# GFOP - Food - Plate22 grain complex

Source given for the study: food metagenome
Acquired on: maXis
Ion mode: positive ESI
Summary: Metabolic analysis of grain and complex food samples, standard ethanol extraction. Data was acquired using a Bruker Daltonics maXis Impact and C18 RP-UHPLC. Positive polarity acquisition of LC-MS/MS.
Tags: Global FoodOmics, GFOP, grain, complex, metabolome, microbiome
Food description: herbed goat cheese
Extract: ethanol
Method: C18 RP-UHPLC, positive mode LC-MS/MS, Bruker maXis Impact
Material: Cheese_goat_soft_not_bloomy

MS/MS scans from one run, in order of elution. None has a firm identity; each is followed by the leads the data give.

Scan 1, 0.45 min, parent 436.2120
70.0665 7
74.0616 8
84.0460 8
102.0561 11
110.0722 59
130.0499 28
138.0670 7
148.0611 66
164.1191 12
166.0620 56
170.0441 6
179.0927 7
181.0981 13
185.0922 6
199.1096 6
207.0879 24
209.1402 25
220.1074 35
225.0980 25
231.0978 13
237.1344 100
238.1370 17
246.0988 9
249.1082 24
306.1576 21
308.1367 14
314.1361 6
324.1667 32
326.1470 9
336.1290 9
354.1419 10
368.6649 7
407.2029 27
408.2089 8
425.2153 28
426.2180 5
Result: Fragments with one fitting formula: 102.0561 C4H8NO2+, 84.0460 C4H6NO+, 74.0616 C3H8NO+, 70.0665 C4H8N+. Formula: undetermined. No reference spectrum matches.

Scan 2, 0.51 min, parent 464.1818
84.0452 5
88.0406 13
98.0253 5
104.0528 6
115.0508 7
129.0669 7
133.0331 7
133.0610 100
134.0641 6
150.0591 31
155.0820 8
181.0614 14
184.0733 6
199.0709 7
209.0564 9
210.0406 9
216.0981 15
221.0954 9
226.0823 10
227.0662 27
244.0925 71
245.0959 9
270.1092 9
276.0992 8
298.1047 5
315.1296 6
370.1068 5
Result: Fragments with one fitting formula: 98.0253 C4H4NO2+, 88.0406 C3H6NO2+, 84.0452 C4H6NO+. Ranked ion formulas (unconfirmed): C22H30N3O6S+ (score 0.10, explains 100%). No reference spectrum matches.

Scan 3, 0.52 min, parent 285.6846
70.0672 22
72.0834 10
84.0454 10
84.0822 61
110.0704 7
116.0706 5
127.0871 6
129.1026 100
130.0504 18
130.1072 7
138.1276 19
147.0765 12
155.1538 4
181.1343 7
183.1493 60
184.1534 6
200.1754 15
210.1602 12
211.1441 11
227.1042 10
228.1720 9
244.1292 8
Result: Fragments with one fitting formula: 84.0822 C5H10N+, 84.0454 C4H6NO+. Commonly read as 84.0822 (lysine or pipecolate immonium), though other structures fit. Formula: undetermined. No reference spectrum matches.

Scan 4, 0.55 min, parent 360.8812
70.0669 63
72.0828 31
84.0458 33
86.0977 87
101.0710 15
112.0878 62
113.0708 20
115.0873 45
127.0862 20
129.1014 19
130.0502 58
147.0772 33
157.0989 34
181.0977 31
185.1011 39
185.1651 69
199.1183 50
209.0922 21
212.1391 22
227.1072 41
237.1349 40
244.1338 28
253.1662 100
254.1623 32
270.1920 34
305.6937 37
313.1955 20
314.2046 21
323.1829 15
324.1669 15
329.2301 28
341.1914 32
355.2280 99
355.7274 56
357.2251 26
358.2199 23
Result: Fragments with one fitting formula: 115.0873 C5H11N2O+, 101.0710 C4H9N2O+, 86.0977 C5H12N+, 84.0458 C4H6NO+, 70.0669 C4H8N+. Commonly read as 86.0977 (leucine or isoleucine immonium), 84.0458 (glutamate or glutamine fragment), 70.0669 (proline immonium), though other structures fit. Formula: undetermined. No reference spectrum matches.

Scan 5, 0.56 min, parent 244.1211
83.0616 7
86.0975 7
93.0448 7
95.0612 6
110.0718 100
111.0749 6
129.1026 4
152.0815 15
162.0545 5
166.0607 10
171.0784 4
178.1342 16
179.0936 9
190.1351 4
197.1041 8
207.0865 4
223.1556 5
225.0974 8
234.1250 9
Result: Fragments with one fitting formula: 95.0612 C5H7N2+, 86.0975 C5H12N+, 83.0616 C4H7N2+. Formula: undetermined. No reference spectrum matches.

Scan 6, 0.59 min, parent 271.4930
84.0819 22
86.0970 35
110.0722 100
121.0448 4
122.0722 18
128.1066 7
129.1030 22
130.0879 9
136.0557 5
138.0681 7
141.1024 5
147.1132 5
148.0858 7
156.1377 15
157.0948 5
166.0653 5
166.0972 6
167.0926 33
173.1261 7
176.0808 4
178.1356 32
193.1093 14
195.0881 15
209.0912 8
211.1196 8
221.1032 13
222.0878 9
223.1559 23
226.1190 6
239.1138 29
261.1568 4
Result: Formula: undetermined. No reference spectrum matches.

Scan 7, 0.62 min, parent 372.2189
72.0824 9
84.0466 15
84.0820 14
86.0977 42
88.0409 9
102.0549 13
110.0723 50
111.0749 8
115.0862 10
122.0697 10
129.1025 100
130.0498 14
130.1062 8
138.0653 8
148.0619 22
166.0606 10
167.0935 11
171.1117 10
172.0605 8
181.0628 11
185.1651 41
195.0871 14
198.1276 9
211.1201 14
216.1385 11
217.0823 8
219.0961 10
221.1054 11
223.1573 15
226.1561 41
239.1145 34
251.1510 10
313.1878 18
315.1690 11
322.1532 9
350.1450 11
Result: Tentative composition C16H30N5O5+. This spectrum alone may not be enough to confirm it.
Chance of each structure for C16H29N5O5 [M+H]+: Gln-Pro-Lys, NCCCCC(NC(=O)C1CCCN1C(=O)C(N)CCC(N)=O)C(=O)O, p=0.15; none of these, p=0.85
Peak assignments: 72.0824 C4H10N+; 84.0820 C5H10N+; 86.0977 C5H12N+; 88.0409 C3H6NO2+; 102.0549 C4H8NO2+; 115.0862 C5H11N2O+; 122.0697 C6H8N3+; 129.1025 C6H13N2O+; 130.0498 C5H8NO3+; 138.0653 C6H8N3O+; 166.0606 C7H8N3O2+; 167.0935 C7H11N4O+; 171.1117 C8H15N2O2+; 185.1651 C10H21N2O+; 195.0871 C8H11N4O2+; 198.1276 C14H16N+; 216.1385 C14H18NO+; 217.0823 C8H13N2O5+; 219.0961 C8H15N2O5+; 226.1561 C11H20N3O2+; 239.1145 C10H15N4O3+; 251.1510 C12H19N4O2+; 313.1878 C14H25N4O4+ loss of C2H5NO

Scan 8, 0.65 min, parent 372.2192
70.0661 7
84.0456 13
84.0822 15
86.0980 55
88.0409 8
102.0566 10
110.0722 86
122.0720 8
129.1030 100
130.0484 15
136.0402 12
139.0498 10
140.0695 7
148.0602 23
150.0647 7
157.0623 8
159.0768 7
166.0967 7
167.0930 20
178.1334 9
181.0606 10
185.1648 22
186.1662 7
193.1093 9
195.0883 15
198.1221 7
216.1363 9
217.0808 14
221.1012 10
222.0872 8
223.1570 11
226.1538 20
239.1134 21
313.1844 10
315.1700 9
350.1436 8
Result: Tentative composition C16H30N5O5+. This spectrum alone may not be enough to confirm it.
Chance of each structure for C16H29N5O5 [M+H]+: CC(N)C(=O)NCC(=O)N1CCCC1C(=O)NC(CCCCN)C(=O)O (in silico), p=0.14; none of these, p=0.86
Peak assignments: 70.0661 C4H8N+; 84.0456 C4H6NO+; 84.0822 C5H10N+; 86.0980 C5H12N+; 88.0409 C3H6NO2+; 102.0566 C4H8NO2+; 110.0722 C5H8N3+; 122.0720 C6H8N3+; 129.1030 C6H13N2O+; 136.0402 C7H6NO2+; 139.0498 C6H7N2O2+; 140.0695 C7H10NO2+; 157.0623 C6H9N2O3+; 159.0768 C6H11N2O3+; 166.0967 C8H12N3O+; 178.1334 C10H16N3+; 181.0606 C8H9N2O3+; 185.1648 C10H21N2O+; 195.0883 C8H11N4O2+; 198.1221 C9H16N3O2+; 217.0808 C8H13N2O5+; 226.1538 C11H20N3O2+; 239.1134 C10H15N4O3+; 313.1844 C14H25N4O4+ loss of C2H5NO

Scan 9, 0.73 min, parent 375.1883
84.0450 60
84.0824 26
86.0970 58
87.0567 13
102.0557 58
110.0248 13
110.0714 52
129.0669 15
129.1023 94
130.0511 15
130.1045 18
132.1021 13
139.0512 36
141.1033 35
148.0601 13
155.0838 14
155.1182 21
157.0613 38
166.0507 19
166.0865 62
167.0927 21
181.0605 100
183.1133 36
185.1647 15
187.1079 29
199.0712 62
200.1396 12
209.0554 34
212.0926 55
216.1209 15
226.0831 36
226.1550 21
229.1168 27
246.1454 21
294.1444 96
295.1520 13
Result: Tentatively Glu-Asn-Leu, CC(C)CC(NC(=O)C(CC(N)=O)NC(=O)C(N)CCC(=O)O)C(=O)O or a related isomer (C15H26N4O7, [M+H]+).
Chance of each structure for C15H26N4O7 [M+H]+: Glu-Asn-Leu, CC(C)CC(NC(=O)C(CC(N)=O)NC(=O)C(N)CCC(=O)O)C(=O)O, p=0.21; Glu-Asn-Ile, CCC(C)C(NC(=O)C(CC(N)=O)NC(=O)C(N)CCC(=O)O)C(=O)O, p=0.07; none of these, p=0.72
Peak assignments: 84.0450 C4H6NO+; 84.0824 C5H10N+; 86.0970 C5H12N+; 87.0567 C3H7N2O+; 102.0557 C4H8NO2+; 110.0248 C5H4NO2+; 110.0714 C5H8N3+; 129.0669 C5H9N2O2+; 129.1023 C6H13N2O+; 130.0511 C5H8NO3+; 132.1021 C6H14NO2+; 139.0512 C6H7N2O2+; 141.1033 C7H13N2O+; 148.0601 C5H10NO4+; 155.0838 C12H11+; 155.1182 C8H15N2O+; 157.0613 C6H9N2O3+; 166.0507 C8H8NO3+; 166.0865 C9H12NO2+; 181.0605 C8H9N2O3+; 183.1133 C9H15N2O2+; 185.1647 C10H21N2O+; 187.1079 C8H15N2O3+; 199.0712 C8H11N2O4+; 200.1396 C9H18N3O2+; 212.0926 C10H14NO4+; 226.0831 C9H12N3O4+; 226.1550 C11H20N3O2+; 229.1168 C10H17N2O4+; 246.1454 C10H20N3O4+; 294.1444 C14H20N3O4+ loss of CH7NO3

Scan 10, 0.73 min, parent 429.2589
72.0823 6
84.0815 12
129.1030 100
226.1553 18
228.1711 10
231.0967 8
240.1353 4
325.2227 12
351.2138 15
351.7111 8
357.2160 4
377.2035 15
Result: Mass differences fit C6H6 to 351.2138. Fragments with one fitting formula: 84.0815 C5H10N+, 72.0823 C4H10N+. Formula: undetermined. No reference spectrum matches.

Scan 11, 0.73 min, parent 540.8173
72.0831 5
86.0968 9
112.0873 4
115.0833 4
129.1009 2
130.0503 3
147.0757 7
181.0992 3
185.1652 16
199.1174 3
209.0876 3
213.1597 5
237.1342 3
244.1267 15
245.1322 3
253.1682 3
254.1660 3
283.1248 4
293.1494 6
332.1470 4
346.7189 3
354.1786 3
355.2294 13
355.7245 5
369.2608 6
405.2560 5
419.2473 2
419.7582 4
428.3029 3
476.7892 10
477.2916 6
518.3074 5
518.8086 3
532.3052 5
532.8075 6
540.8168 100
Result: Fragments with one fitting formula: 86.0968 C5H12N+. Commonly read as 86.0968 (leucine or isoleucine immonium), though other structures fit. Formula: undetermined. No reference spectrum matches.

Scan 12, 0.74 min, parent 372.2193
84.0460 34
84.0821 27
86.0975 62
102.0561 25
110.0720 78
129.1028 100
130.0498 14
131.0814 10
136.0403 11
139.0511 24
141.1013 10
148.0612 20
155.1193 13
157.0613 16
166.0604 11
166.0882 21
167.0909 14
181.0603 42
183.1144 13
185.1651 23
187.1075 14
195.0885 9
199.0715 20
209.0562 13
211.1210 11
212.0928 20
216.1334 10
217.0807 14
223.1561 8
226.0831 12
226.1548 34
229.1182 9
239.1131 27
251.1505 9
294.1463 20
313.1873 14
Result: Fragments with one fitting formula: 155.1193 C8H15N2O+, 102.0561 C4H8NO2+, 86.0975 C5H12N+, 84.0821 C5H10N+, 84.0460 C4H6NO+. Commonly read as 86.0975 (leucine or isoleucine immonium), 84.0821 (lysine or pipecolate immonium), 84.0460 (glutamate or glutamine fragment), though other structures fit. Formula: undetermined. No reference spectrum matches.

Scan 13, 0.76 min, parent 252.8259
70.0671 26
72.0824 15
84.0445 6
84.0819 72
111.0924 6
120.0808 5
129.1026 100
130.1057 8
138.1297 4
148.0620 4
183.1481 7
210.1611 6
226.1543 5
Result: Formula: undetermined. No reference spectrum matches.

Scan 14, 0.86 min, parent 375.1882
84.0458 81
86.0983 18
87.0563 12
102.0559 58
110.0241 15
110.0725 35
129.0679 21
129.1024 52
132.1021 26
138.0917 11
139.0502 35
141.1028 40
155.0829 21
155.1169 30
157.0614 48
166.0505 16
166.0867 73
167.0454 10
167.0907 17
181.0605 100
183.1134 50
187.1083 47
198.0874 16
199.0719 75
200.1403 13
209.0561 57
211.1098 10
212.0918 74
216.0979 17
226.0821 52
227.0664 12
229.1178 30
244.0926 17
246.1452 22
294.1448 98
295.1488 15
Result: Tentatively Glu-Asn-Leu, CC(C)CC(NC(=O)C(CC(N)=O)NC(=O)C(N)CCC(=O)O)C(=O)O or a related isomer (C15H26N4O7, [M+H]+).
Chance of each structure for C15H26N4O7 [M+H]+: Glu-Asn-Leu, CC(C)CC(NC(=O)C(CC(N)=O)NC(=O)C(N)CCC(=O)O)C(=O)O, p=0.21; Glu-Asn-Ile, CCC(C)C(NC(=O)C(CC(N)=O)NC(=O)C(N)CCC(=O)O)C(=O)O, p=0.07; none of these, p=0.72
Peak assignments: 84.0458 C4H6NO+; 87.0563 C3H7N2O+; 102.0559 C4H8NO2+; 110.0241 C5H4NO2+; 129.0679 C10H9+; 129.1024 C6H13N2O+; 132.1021 C6H14NO2+; 138.0917 C8H12NO+; 139.0502 C6H7N2O2+; 141.1028 C7H13N2O+; 155.0829 C7H11N2O2+; 155.1169 C8H15N2O+; 157.0614 C6H9N2O3+; 166.0505 C8H8NO3+; 166.0867 C9H12NO2+; 167.0454 C7H7N2O3+; 181.0605 C8H9N2O3+; 183.1134 C9H15N2O2+; 187.1083 C8H15N2O3+; 198.0874 C8H12N3O3+; 199.0719 C8H11N2O4+; 200.1403 C9H18N3O2+; 212.0918 C10H14NO4+; 216.0979 C8H14N3O4+; 226.0821 C9H12N3O4+; 227.0664 C9H11N2O5+; 229.1178 C10H17N2O4+; 244.0926 C9H14N3O5+; 246.1452 C10H20N3O4+; 294.1448 C14H20N3O4+ loss of CH7NO3

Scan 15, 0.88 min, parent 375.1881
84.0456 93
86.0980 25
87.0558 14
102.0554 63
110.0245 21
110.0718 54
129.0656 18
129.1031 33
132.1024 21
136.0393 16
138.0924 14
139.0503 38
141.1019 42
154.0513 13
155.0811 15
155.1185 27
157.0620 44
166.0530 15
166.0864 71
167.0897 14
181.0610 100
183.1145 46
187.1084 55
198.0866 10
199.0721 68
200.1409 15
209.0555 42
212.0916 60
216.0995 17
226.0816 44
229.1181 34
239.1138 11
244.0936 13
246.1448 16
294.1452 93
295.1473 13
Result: Tentatively Glu-Asn-Leu, CC(C)CC(NC(=O)C(CC(N)=O)NC(=O)C(N)CCC(=O)O)C(=O)O or a related isomer (C15H26N4O7, [M+H]+).
Chance of each structure for C15H26N4O7 [M+H]+: Glu-Asn-Leu, CC(C)CC(NC(=O)C(CC(N)=O)NC(=O)C(N)CCC(=O)O)C(=O)O, p=0.21; Glu-Asn-Ile, CCC(C)C(NC(=O)C(CC(N)=O)NC(=O)C(N)CCC(=O)O)C(=O)O, p=0.07; none of these, p=0.72
Peak assignments: 84.0456 C4H6NO+; 86.0980 C5H12N+; 87.0558 C3H7N2O+; 102.0554 C4H8NO2+; 110.0245 C5H4NO2+; 110.0718 C5H8N3+; 129.0656 C5H9N2O2+; 129.1031 C6H13N2O+; 132.1024 C6H14NO2+; 136.0393 C7H6NO2+; 138.0924 C8H12NO+; 139.0503 C6H7N2O2+; 141.1019 C7H13N2O+; 154.0513 C7H8NO3+; 155.0811 C7H11N2O2+; 155.1185 C8H15N2O+; 157.0620 C6H9N2O3+; 166.0864 C9H12NO2+; 181.0610 C8H9N2O3+; 187.1084 C8H15N2O3+; 198.0866 C8H12N3O3+; 199.0721 C8H11N2O4+; 212.0916 C10H14NO4+; 226.0816 C9H12N3O4+; 229.1181 C10H17N2O4+; 246.1448 C10H20N3O4+; 294.1452 C14H20N3O4+ loss of CH7NO3
